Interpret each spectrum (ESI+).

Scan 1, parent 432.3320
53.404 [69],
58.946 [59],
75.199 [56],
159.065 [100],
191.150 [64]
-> Composition C23H46NO6+; not identified further. A better scan would help confirm this. Much of the strong signal is not assigned to this ion. tR 1324 s. Energy setting: 30.

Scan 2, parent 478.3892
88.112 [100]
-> Composition C29H52NO4+; not identified further. Class: Steroids and steroid derivatives. A better scan would help confirm this. tR 1324 s. Energy setting: 30.
Annotated peaks: 88.112 C5H14N+

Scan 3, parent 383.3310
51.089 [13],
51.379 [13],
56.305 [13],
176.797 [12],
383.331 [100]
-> Best ion formula, uncertain: C27H43O+. A better scan would help confirm this. tR 1325 s. Energy setting: 30.

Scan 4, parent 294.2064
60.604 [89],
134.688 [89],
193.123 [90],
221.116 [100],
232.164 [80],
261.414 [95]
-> Best ion formula, uncertain: C17H28NO3+. Much of the strong signal is not assigned to this ion. tR 1325 s. Energy setting: 30.

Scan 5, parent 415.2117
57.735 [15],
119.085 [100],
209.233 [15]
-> Best ion formula, uncertain: C24H31O6+. A better scan would help confirm this. tR 1325 s. Energy setting: 30.
Annotated peaks: 119.085 C9H11+
Possible structures for C24H32O7 [M+H-H2O]+ (probability): Schizandrin, COc1cc2c(c(OC)c1OC)-c1c(cc(OC)c(OC)c1OC)CC(C)(O)C(C)C2: 0.21; something else: 0.79

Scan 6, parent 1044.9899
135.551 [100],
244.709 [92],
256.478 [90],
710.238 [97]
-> Best ion formula, uncertain: C67H130NO6+. A better scan would help confirm this. Much of the strong signal is not assigned to this ion. tR 1326 s. Energy setting: 30.

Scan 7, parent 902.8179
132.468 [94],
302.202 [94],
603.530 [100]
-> Composition C57H108NO6+; not identified further. A better scan would help confirm this. tR 1326 s. Energy setting: 30.

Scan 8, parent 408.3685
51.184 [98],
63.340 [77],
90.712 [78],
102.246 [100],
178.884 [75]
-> Best ion formula, uncertain: C22H50NO5+. A better scan would help confirm this. Much of the strong signal is not assigned to this ion. tR 1326 s. Energy setting: 30.

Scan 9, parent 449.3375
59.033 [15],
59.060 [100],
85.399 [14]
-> Best ion formula, uncertain: C26H45N2O4+. A better scan would help confirm this. tR 1327 s. Energy setting: 30.
Annotated peaks: 59.060 C2H7N2+

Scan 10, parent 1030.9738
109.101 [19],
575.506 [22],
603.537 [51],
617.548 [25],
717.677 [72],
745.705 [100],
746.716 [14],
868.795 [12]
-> Best ion formula, uncertain: C66H128NO6+. tR 1327 s. Energy setting: 30.

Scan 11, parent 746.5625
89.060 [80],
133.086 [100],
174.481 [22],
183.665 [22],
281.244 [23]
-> Ion C37H80NO13+, likely [M+NH4]+ of C37H76O13; structure open. tR 1327 s. Energy setting: 30.
Annotated peaks: 89.060 C4H9O2+; 133.086 C6H13O3+
Possible structures for C37H76O13 [M+NH4]+ (probability): CCCCCCCCCCCCCOCCOCCOCCOCCOCCOCCOCCOCCOCCOCCOCCOCCO: 0.18; something else: 0.82

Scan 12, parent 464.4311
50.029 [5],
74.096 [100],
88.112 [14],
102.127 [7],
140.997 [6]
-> Small ions: 102.127 C6H16N+, 88.112 C5H14N+, 74.096 C4H12N+. The spectrum may be mixed. tR 1327 s. Energy setting: 30.

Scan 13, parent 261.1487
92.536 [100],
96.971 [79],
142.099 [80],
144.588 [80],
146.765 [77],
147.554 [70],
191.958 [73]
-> Composition C16H21O3+; not identified further. Another ion of the same compound would help confirm this. Much of the strong signal is not assigned to this ion. tR 1328 s. Energy setting: 30.

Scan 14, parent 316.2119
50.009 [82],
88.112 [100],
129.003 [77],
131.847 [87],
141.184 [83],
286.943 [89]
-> Best ion formula, uncertain: C16H30NO5+. Much of the strong signal is not assigned to this ion. tR 1328 s. Energy setting: 30.

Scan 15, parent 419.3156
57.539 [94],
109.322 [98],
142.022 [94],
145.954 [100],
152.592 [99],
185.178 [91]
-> Composition C26H43O4+; not identified further. A better scan would help confirm this. Much of the strong signal is not assigned to this ion. tR 1328 s. Energy setting: 30.

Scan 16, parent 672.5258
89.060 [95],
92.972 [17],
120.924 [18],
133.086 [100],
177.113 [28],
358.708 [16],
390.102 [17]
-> Ion C34H74NO11+, likely [M+NH4]+ of C34H70O11; structure open. Class: Organooxygen compounds. A better scan would help confirm this. tR 1329 s. Energy setting: 30.
Annotated peaks: 89.060 C4H9O2+; 133.086 C6H13O3+
Possible structures for C34H70O11 [M+NH4]+ (probability): CCCCCCCCCCCCCCOCCOCCOCCOCCOCCOCCOCCOCCOCCOCCO: 0.32; something else: 0.68

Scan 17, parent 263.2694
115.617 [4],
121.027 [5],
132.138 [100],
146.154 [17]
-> Best ion formula, uncertain: C14H35N2O2+. A better scan would help confirm this. tR 1329 s. Energy setting: 30.
Annotated peaks: 132.138 C7H18NO+; 146.154 C8H20NO+

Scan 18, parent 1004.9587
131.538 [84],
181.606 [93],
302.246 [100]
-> Best ion formula, uncertain: C64H126NO6+. A better scan would help confirm this. Much of the strong signal is not assigned to this ion. tR 1330 s. Energy setting: 30.

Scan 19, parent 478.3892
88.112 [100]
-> Composition C29H52NO4+; not identified further. Class: Steroids and steroid derivatives. A better scan would help confirm this. tR 1330 s. Energy setting: 30.
Annotated peaks: 88.112 C5H14N+

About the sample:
Organism or sample type: Caenorhabditis elegans
Mass spectrometer: Thermo Orbitrap ID-X Tribrid
Medium: NGM plates with OP50, 51 mM NaCl
Material: whole worms (day 1 adults)
Genotype: osm-8(dr170) mutant
Time: day 1 adult
Method: positive mode lipidomics, C18
Run details: sample source: C.Elegans tissue
Title: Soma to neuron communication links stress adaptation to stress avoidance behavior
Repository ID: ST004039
